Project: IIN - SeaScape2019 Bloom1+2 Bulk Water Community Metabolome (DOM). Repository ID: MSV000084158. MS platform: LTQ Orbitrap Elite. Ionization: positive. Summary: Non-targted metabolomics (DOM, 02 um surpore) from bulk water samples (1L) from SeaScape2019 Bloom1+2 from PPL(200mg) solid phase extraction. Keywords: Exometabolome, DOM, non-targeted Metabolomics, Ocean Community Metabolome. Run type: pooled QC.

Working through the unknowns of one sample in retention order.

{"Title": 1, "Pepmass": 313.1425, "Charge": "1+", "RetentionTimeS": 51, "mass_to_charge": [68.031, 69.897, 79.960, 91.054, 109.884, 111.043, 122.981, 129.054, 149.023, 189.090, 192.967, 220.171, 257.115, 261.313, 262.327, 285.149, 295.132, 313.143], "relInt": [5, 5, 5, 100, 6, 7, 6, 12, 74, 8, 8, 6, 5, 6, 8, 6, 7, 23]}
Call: [M+H]+ of C19H20O4; probably Benzyl butyl phthalate, CCCCOC(=O)c1ccccc1C(=O)OCc1ccccc1 or a near isomer. (p = 0.84).
Chance of each structure for C19H20O4 [M+H]+: Benzyl butyl phthalate, CCCCOC(=O)c1ccccc1C(=O)OCc1ccccc1: 84%; something else: 16%
Peak assignments: 313.143 precursor; 295.132 C19H19O3+ loss of H2O; 189.090 C12H13O2+; 149.023 C8H5O3+; 129.054 C6H9O3+; 111.043 C6H7O2+; 91.054 C7H7+

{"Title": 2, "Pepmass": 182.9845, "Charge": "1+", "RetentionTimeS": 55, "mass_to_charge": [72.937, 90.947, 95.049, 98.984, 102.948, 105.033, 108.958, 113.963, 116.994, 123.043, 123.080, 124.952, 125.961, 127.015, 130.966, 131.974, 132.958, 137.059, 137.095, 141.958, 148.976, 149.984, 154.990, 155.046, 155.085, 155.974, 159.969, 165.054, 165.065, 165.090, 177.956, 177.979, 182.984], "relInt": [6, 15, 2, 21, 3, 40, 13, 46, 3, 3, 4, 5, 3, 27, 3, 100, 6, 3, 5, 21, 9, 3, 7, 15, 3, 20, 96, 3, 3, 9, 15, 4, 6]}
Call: Likely inorganic or metal-containing ion. (p = 0.80)

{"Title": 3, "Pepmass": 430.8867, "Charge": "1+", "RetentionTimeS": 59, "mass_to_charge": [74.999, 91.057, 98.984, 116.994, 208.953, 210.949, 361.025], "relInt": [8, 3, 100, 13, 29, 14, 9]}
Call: Likely inorganic or metal-containing ion. (p = 0.80)

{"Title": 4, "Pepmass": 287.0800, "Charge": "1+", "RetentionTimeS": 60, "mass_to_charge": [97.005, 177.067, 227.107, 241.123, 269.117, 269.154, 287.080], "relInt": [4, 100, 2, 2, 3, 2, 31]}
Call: Formula candidates: C9H21O6P2+ (40% of fragment height). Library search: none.

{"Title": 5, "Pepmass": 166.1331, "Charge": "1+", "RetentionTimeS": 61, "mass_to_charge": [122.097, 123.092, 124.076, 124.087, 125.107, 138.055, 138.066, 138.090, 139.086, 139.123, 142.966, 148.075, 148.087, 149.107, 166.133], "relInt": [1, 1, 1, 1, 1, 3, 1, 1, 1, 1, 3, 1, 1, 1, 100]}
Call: Precursor loses NH3 to 149.107, HCN to 139.123, C3H6 to 124.087. Small ions: 149.107 C9H13N2+, 125.107 C7H13N2+, 124.087 C6H10N3+, 123.092 C7H11N2+. No formula scored well. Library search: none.

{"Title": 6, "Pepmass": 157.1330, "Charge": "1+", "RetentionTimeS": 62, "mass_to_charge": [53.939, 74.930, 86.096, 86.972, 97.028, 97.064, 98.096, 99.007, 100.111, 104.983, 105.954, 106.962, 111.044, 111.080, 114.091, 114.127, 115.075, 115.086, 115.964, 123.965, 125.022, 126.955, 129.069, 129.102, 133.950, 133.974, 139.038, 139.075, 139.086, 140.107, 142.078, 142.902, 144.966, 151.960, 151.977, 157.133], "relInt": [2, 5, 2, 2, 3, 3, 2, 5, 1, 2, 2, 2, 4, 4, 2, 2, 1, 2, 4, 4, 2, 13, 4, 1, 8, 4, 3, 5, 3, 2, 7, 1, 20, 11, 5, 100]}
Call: Precursor loses NH3 to 140.107, C3H6 to 115.086, HNCO to 114.127. Small ions: 140.107 C8H14NO+, 129.102 C6H13N2O+, 115.086 C5H11N2O+, 114.127 C7H16N+, 114.091 C6H12NO+, 111.080 C7H11O+, 100.111 C6H14N+, 98.096 C6H12N+, 97.064 C6H9O+, 86.096 C5H12N+. No formula scored well. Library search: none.

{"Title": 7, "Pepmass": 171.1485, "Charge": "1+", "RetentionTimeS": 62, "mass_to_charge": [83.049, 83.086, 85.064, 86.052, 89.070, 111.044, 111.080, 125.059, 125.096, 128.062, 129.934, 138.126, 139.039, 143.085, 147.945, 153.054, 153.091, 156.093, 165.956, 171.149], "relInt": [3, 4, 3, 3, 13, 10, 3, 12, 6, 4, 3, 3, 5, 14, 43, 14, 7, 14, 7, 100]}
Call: Best ion formula, uncertain: C9H19N2O+. This spectrum alone may not be enough to confirm it.

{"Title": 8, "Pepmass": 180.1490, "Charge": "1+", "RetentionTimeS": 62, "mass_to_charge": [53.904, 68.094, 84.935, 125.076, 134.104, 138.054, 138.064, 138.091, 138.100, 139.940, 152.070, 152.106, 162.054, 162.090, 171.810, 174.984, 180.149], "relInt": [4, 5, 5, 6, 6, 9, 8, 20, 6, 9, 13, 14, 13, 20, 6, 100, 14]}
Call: No formula scored well. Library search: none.

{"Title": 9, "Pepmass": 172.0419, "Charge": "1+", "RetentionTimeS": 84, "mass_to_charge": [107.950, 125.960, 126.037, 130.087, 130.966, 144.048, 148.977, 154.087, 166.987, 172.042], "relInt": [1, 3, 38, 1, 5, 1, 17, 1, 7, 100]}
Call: Likely formula C7H9NO2S ([M+H]+, ion C7H10NO2S+). (p = 0.80).
Peak assignments: 172.042 precursor; 126.037 C6H8NS+ loss of CH2O2

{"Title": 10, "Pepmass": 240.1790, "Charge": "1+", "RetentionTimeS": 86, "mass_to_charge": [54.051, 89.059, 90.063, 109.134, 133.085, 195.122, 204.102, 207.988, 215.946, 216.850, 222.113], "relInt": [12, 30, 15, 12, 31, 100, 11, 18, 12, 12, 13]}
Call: Best ion formula, uncertain: C10H26NO5+. This spectrum alone may not be enough to confirm it.

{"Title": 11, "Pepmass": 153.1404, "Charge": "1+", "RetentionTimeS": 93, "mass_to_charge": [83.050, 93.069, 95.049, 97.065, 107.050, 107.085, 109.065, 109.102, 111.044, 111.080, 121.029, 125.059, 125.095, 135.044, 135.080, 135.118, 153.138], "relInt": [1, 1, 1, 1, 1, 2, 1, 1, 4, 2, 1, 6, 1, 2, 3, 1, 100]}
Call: No formula scored well. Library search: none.

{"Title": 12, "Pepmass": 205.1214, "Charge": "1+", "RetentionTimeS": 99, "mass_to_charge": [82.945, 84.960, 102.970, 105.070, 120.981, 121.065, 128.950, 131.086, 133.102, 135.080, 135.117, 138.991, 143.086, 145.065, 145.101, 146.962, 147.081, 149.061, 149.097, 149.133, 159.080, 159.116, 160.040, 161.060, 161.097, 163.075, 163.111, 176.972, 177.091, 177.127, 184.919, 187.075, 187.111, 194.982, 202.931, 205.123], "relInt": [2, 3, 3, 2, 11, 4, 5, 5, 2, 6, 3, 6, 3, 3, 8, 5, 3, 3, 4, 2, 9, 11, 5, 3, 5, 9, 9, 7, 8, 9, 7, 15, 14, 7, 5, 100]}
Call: Ion formula C13H17O2+; adduct and structure open. (p = 0.98).
Peak assignments: 205.123 precursor; 187.111 C13H15O+ loss of H2O; 177.127 C12H17O+ loss of CO; 177.091 C11H13O2+ loss of C2H4; 163.111 C11H15O+ loss of C2H2O; 163.075 C10H11O2+ loss of C3H6; 161.060 C10H9O2+ loss of C3H8; 159.116 C12H15+ loss of CH2O2; 159.080 C11H11O+ loss of C2H6O; 145.101 C11H13+ loss of C2H4O2; 145.065 C10H9O+ loss of C3H8O; 143.086 C11H11+ loss of C2H6O2; 135.117 C10H15+ loss of C3H2O2; 135.080 C9H11O+ loss of C4H6O; 131.086 C10H11+ loss of C3H6O2; 121.065 C8H9O+ loss of C5H8O; 105.070 C8H9+

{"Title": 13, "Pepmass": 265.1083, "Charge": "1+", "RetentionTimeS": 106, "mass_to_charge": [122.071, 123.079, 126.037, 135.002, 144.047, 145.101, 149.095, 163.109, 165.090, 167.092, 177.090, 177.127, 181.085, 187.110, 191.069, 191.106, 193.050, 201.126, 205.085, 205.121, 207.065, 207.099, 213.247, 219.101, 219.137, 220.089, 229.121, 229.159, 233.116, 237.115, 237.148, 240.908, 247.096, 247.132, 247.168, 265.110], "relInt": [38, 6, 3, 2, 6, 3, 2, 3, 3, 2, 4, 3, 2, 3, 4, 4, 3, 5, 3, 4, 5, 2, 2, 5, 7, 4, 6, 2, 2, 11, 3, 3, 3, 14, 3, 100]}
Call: Best ion formula, uncertain: C12H17N4OS+. (p = 0.79).
Peak assignments: 265.110 precursor; 237.115 C11H17N4S+ loss of CO; 220.089 C11H14N3S+ loss of CH3NO; 201.126 C12H15N3+•; 167.092 C7H11N4O+ loss of C5H6S; 149.095 C10H13O+; 144.047 C6H10NOS+; 126.037 C6H8NS+; 122.071 C6H8N3+

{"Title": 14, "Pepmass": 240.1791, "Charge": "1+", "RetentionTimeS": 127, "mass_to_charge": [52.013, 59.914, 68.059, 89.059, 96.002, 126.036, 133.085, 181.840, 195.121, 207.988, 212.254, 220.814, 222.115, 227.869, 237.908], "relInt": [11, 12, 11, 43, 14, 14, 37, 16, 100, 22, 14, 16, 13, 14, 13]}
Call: Best ion formula, uncertain: C10H26NO5+. This spectrum alone may not be enough to confirm it.

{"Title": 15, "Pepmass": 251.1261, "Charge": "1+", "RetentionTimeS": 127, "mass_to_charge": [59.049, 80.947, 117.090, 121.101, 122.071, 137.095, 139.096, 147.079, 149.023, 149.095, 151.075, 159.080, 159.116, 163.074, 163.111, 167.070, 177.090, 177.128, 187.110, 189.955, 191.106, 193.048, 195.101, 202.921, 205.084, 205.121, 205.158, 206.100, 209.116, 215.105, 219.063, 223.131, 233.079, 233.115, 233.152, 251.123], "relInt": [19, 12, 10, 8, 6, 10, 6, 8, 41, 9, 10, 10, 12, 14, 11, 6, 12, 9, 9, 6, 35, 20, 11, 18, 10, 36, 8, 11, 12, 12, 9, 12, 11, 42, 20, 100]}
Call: Precursor loses H2O to 233.115, C2H2O to 209.116, CH2O2 to 205.121, C2H4O2 to 191.106. Small ions: 167.070 C9H11O3+, 159.116 C12H15+, 151.075 C9H11O2+, 122.071 C6H8N3+, 121.101 C9H13+, 59.049 C3H7O+. No formula scored well. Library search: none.
